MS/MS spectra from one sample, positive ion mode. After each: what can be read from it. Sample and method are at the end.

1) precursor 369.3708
mz 95.0855 intens 30 "C7H11+"
mz 97.1012 intens 36 "C7H13+"
mz 103.0754 intens 65 "C5H11O2+"
mz 107.0856 intens 18 "C8H11+"
mz 109.1011 intens 20 "C8H13+"
mz 117.0910 intens 30 "C6H13O2+"
mz 121.1012 intens 25 "C9H13+"
mz 125.0961 intens 25 "C8H13O+"
mz 135.1168 intens 31 "C10H15+"
mz 139.1116 intens 22 "C9H15O+"
mz 149.1324 intens 28 "C11H17+"
mz 153.1274 intens 17 "C10H17O+"
mz 163.1481 intens 20 "C12H19+"
mz 369.3727 intens 100 "C24H49O2+ precursor"
Tentative composition C24H49O2+. (p = 0.89). It comes off at 57.5 min.

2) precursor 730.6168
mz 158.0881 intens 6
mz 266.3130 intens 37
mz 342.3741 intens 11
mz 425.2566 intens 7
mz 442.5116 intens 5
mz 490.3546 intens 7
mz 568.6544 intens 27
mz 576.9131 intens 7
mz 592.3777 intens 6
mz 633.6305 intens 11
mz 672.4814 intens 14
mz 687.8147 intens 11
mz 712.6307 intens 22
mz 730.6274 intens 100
Composition C42H84NO8+; not identified further. A better scan would help confirm this. It comes off at 56.6 min.

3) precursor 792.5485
mz 91.0542 intens 6 "C7H7+"
mz 93.0698 intens 5 "C7H9+"
mz 95.0855 intens 9 "C7H11+"
mz 109.1011 intens 7 "C8H13+"
mz 117.0698 intens 4 "C9H9+"
mz 119.0854 intens 6 "C9H11+"
mz 120.9659 intens 17
mz 131.0854 intens 5 "C10H11+"
mz 164.0080 intens 24
mz 341.3039 intens 10 "C21H41O3+"
mz 629.5410 intens 10
mz 650.5156 intens 5 "C42H68NO4+ (C3H11O4P lost)"
mz 651.5286 intens 100
mz 749.4995 intens 5
Tentative composition C45H79NO8P+. (p = 0.89). It comes off at 56.2 min.

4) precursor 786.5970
mz 184.0155 intens 100 "C7H7NO3P+"
mz 433.3335 intens 8
mz 502.0750 intens 5
mz 503.2874 intens 21
mz 602.6790 intens 4
mz 603.7300 intens 5
mz 629.2874 intens 5
mz 662.4553 intens 4
mz 663.3381 intens 4
mz 688.6814 intens 6
mz 727.5874 intens 8
mz 731.5854 intens 9
mz 768.6913 intens 5
mz 773.2067 intens 3
Tentative composition C44H85NO8P+. (p = 0.90). It comes off at 56.6 min.

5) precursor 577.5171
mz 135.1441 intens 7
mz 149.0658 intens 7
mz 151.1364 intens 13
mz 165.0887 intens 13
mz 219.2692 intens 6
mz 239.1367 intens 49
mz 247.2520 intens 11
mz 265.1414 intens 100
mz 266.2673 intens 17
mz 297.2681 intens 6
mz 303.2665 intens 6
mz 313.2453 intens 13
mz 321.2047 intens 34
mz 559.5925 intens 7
Composition C37H69O4+; not identified further. A better scan would help confirm this. It comes off at 56.6 min.

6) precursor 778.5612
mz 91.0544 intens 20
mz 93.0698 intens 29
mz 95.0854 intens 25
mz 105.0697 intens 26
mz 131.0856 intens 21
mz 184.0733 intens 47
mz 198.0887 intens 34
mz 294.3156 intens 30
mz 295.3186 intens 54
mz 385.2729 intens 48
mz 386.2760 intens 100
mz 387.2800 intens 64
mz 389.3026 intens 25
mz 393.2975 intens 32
By mass alone: 131.0856 C10H11+, 105.0697 C8H9+, 95.0854 C7H11+, 93.0698 C7H9+, 91.0544 C7H7+. Often a marker: 91.0544 (benzyl or tropylium); isomers are possible. Formula: undetermined. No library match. It comes off at 56.8 min.

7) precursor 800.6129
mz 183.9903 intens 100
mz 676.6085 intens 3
Tentative composition C45H87NO8P+. A better scan would help confirm this. It comes off at 56.4 min.

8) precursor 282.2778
mz 95.0855 intens 40 "C7H11+ (C11H25NO lost)"
mz 97.1011 intens 61 "C7H13+ (C11H23NO lost)"
mz 100.0756 intens 27 "C5H10NO+ (C13H26 lost)"
mz 109.1011 intens 29 "C8H13+ (C10H23NO lost)"
mz 111.1167 intens 34 "C8H15+ (C10H21NO lost)"
mz 114.0912 intens 37 "C6H12NO+ (C12H24 lost)"
mz 121.1010 intens 34 "C9H13+ (C9H23NO lost)"
mz 128.1068 intens 26 "C7H14NO+ (C11H22 lost)"
mz 135.1166 intens 43 "C10H15+ (C8H21NO lost)"
mz 149.1323 intens 35 "C11H17+ (C7H19NO lost)"
mz 163.1479 intens 21
mz 247.2415 intens 59 "C18H31+ (H2O + NH3 lost)"
mz 265.2520 intens 40 "C18H33O+ (NH3 lost)"
mz 282.2787 intens 100 "C18H36NO+ precursor"
A weak lead: FA 18:1 amide, C18H35NO, [M+H]+. (p = 0.53). It comes off at 56.7 min.

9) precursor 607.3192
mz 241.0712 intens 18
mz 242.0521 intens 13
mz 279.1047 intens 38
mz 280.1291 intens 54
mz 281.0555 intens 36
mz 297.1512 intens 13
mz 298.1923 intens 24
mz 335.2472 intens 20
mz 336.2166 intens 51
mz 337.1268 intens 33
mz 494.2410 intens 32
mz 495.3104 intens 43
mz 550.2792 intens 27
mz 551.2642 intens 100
Tentative composition C33H51O6P2+. The selected precursor is its M+2 isotope peak. It comes off at 57.2 min.

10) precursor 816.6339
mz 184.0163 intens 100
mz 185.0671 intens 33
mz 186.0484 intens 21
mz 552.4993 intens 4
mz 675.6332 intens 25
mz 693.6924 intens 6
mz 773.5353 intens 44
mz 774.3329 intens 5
Tentative composition C46H89NO8P+. The selected precursor is its M+2 isotope peak. It comes off at 57.4 min.

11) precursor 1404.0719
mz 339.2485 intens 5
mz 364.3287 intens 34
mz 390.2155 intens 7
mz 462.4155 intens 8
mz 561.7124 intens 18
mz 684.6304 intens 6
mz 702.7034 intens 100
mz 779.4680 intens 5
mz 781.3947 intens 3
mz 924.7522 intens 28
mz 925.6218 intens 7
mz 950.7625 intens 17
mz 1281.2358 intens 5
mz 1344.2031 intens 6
Tentative composition C78H153N2O14P2+. This ion alone may not settle the call. Some main peaks are unassigned, so the spectrum may be mixed. It comes off at 57.2 min.

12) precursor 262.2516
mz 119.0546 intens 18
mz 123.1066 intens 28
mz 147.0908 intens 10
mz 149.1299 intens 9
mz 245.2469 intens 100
Composition C18H32N+; not identified further. A better scan would help confirm this. It comes off at 56.2 min.

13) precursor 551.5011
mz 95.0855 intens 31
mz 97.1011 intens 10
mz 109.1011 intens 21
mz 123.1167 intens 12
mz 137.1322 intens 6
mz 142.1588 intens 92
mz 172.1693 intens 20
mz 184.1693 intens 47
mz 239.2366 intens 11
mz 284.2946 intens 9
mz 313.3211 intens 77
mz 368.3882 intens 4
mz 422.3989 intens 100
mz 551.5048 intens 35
Tentative composition C35H67O4+. A better scan would help confirm this. Some main peaks are unassigned, so the spectrum may be mixed. It comes off at 56.4 min.

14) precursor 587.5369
mz 91.0542 intens 28 "C7H7+"
mz 93.0698 intens 45 "C7H9+"
mz 95.0855 intens 100 "C7H11+"
mz 97.0646 intens 20 "C6H9O+"
mz 97.1011 intens 29 "C7H13+"
mz 105.0697 intens 23 "C8H9+"
mz 107.0854 intens 38 "C8H11+"
mz 109.1010 intens 59 "C8H13+"
mz 119.0854 intens 25 "C9H11+"
mz 121.1010 intens 61 "C9H13+"
mz 133.1008 intens 32 "C10H13+"
mz 135.1166 intens 41 "C10H15+"
mz 149.1321 intens 18 "C11H17+"
mz 587.5349 intens 19 "C39H71O3+ precursor"
Tentative composition C39H71O3+. (p = 0.71). It comes off at 57.5 min.

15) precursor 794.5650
mz 91.0540 intens 7 "C7H7+"
mz 95.0855 intens 11 "C7H11+"
mz 105.0699 intens 7 "C8H9+"
mz 109.1010 intens 8 "C8H13+"
mz 119.0854 intens 8 "C9H11+"
mz 123.1167 intens 6 "C9H15+"
mz 133.1010 intens 7 "C10H13+"
mz 184.0729 intens 12 "C5H15NO4P+"
mz 186.0775 intens 6
mz 252.2679 intens 9 "C17H34N+"
mz 264.2680 intens 84 "C18H34N+"
mz 282.2780 intens 9 "C18H36NO+"
mz 341.3038 intens 11 "C21H41O3+"
mz 653.5486 intens 100 "C43H73O4+ (C2H8NO4P lost)"
Tentative composition C45H81NO8P+. (p = 0.74). It comes off at 57.3 min.

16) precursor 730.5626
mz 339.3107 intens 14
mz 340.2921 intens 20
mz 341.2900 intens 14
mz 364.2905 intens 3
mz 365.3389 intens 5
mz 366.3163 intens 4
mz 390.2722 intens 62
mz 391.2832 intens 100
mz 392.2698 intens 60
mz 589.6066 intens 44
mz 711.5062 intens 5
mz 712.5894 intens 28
Tentative composition C41H79NO7P+. The selected precursor is its M+2 isotope peak. It comes off at 57.5 min.

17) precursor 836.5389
mz 95.0855 intens 4
mz 146.9817 intens 100
mz 184.0731 intens 43 "C5H15NO4P+"
mz 341.3048 intens 4 "C21H41O3+"
mz 467.2529 intens 4
mz 631.5659 intens 37 "C41H75O4+"
mz 651.5334 intens 12
mz 653.5477 intens 70 "C43H73O4+ (C3H6NO6P lost)"
mz 777.5400 intens 14 "C45H78O8P+ (CHNO2 lost)"
Tentative composition C46H79NO10P+. (p = 0.56). It comes off at 57.5 min.

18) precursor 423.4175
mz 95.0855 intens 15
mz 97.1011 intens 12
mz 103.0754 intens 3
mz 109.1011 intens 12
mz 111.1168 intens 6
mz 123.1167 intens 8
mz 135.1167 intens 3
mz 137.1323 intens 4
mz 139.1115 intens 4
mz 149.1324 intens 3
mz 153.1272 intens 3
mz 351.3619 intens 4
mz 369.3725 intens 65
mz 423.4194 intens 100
Candidate ion formulas, none certain: C28H55O2+ (100% of fragment height). Assuming C28H55O2+: peaks explained: 369.3725 C24H49O2+, 351.3619 C24H47O+, 153.1272 C10H17O+, 149.1324 C11H17+, 139.1115 C9H15O+, 137.1323 C10H17+, 135.1167 C10H15+, 123.1167 C9H15+, 111.1168 C8H15+, 109.1011 C8H13+, 103.0754 C5H11O2+, 97.1011 C7H13+, 95.0855 C7H11+. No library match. It comes off at 57.6 min.

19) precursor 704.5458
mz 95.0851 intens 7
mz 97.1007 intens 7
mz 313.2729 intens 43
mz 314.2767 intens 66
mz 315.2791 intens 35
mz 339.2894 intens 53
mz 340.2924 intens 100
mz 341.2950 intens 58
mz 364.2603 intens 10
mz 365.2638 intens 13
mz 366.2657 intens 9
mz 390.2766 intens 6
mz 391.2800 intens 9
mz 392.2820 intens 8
By mass alone: 97.1007 C7H13+, 95.0851 C7H11+. Formula: undetermined. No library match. It comes off at 57.1 min.

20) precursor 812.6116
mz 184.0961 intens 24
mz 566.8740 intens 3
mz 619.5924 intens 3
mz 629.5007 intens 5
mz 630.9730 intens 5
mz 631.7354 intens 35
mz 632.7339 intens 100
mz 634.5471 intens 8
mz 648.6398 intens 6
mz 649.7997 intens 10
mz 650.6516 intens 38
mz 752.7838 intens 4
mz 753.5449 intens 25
Tentative composition C46H87NO8P+. A better scan would help confirm this. Some main peaks are unassigned, so the spectrum may be mixed. It comes off at 57.1 min.

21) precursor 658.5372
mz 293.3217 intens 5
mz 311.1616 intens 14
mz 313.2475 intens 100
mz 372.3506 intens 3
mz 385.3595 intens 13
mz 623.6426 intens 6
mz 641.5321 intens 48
Tentative composition C41H72NO5+. A better scan would help confirm this. Some main peaks are unassigned, so the spectrum may be mixed. It comes off at 57.7 min.

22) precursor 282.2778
mz 95.0855 intens 37 "C7H11+ (C11H25NO lost)"
mz 97.1012 intens 56 "C7H13+ (C11H23NO lost)"
mz 100.0757 intens 28 "C5H10NO+ (C13H26 lost)"
mz 109.1011 intens 30 "C8H13+ (C10H23NO lost)"
mz 111.0804 intens 21 "C7H11O+ (C11H25N lost)"
mz 111.1168 intens 32 "C8H15+ (C10H21NO lost)"
mz 114.0912 intens 35 "C6H12NO+ (C12H24 lost)"
mz 121.1011 intens 32 "C9H13+ (C9H23NO lost)"
mz 128.1068 intens 24 "C7H14NO+ (C11H22 lost)"
mz 135.1167 intens 42 "C10H15+ (C8H21NO lost)"
mz 149.1324 intens 32 "C11H17+ (C7H19NO lost)"
mz 247.2417 intens 52 "C18H31+ (H2O + NH3 lost)"
mz 265.2522 intens 36 "C18H33O+ (NH3 lost)"
mz 282.2789 intens 100 "C18H36NO+ precursor"
A weak lead: FA 18:1 amide, C18H35NO, [M+H]+. (p = 0.51). It comes off at 57.8 min.

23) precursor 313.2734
mz 95.0855 intens 12 "C7H11+"
mz 97.1011 intens 4 "C7H13+"
mz 103.0752 intens 2 "C5H11O2+"
mz 109.1011 intens 9 "C8H13+"
mz 111.1167 intens 1 "C8H15+"
mz 117.0910 intens 1 "C6H13O2+ (C13H24O lost)"
mz 123.1167 intens 5 "C9H15+ (C10H22O3 lost)"
mz 137.1323 intens 2 "C10H17+ (C9H20O3 lost)"
mz 142.1587 intens 2
mz 172.1693 intens 2
mz 221.2261 intens 1 "C16H29+ (C3H8O3 lost)"
mz 239.2367 intens 5 "C16H31O+ (C3H6O2 lost)"
mz 257.2471 intens 14 "C16H33O2+ (C3H4O lost)"
mz 313.2733 intens 100 "C19H37O3+ precursor"
Likely the lipid MG 16:0 (C19H38O4, [M+H-H2O]+). (p = 0.74). It comes off at 56.4 min.

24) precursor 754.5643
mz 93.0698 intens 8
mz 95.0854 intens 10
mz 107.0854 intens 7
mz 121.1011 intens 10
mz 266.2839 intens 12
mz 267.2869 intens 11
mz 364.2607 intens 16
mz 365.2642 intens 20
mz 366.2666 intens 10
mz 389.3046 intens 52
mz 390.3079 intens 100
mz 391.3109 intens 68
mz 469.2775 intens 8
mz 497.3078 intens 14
By mass alone: 121.1011 C9H13+, 107.0854 C8H11+, 95.0854 C7H11+, 93.0698 C7H9+. Formula: undetermined. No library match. It comes off at 56.6 min.

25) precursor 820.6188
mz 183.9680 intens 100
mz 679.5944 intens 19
Tentative composition C48H87NO7P+. Some main peaks are unassigned, so the spectrum may be mixed. It comes off at 56.4 min.

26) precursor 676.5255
mz 313.2901 intens 22 "C23H37+"
mz 364.2527 intens 100
mz 658.5469 intens 13
Composition C37H75NO7P+; not identified further. Class: Glycerophospholipids. A better scan would help confirm this. (p = 0.93). It comes off at 56.6 min.

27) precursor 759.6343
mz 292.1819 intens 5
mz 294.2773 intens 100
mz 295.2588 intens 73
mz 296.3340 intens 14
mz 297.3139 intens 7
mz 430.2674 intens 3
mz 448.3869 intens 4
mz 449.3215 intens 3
Composition C43H88N2O6P+; not identified further. A better scan would help confirm this. It comes off at 56.9 min.

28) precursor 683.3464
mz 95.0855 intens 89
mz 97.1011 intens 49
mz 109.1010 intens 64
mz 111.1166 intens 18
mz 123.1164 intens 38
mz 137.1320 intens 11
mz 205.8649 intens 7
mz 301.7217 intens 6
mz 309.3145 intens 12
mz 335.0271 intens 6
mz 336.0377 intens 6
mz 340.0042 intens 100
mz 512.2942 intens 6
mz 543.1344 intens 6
By mass alone: 137.1320 C10H17+, 123.1164 C9H15+, 111.1166 C8H15+, 109.1010 C8H13+, 97.1011 C7H13+, 95.0855 C7H11+. Formula: undetermined. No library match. It comes off at 57.6 min.

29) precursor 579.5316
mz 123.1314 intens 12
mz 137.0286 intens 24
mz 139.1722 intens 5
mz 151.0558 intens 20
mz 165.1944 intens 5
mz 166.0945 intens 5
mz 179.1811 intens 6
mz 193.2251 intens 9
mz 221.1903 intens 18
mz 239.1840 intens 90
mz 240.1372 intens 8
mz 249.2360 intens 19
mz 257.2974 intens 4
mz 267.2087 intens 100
Composition C37H71O4+; not identified further. A better scan would help confirm this. It comes off at 57.8 min.

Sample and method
Organism or sample type: Mus musculus
Mass spectrometer: LTQ Orbitrap Velos
Material: brain cortex
Method: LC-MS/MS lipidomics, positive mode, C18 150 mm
Treatment: mock (PBS)
Strain: C57BL/6J
Time: 4 days
Extract: MPLEx chloroform/methanol, lipid phase
Title: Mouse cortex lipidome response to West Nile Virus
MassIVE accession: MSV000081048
